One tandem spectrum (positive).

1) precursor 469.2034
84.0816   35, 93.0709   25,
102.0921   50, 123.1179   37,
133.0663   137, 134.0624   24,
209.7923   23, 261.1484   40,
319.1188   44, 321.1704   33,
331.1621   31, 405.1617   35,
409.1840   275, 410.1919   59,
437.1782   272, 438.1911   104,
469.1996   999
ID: Mass differences fit CH4O to 437.1782, C2H4O2 to 409.1840. By mass alone: 102.0921 C5H12NO+. No formula scored well. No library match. Retention 4.1 min.

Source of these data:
Sample origin: Zea mays with Bacillus subtilis
Instrument: Q-Exactive
Preparation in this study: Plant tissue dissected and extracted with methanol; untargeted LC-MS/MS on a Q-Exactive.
Extract: methanol
Material: corn plant tissue
Treatment: Bacillus subtilis inoculation
Dataset: Corn-Bacillus Interaction V
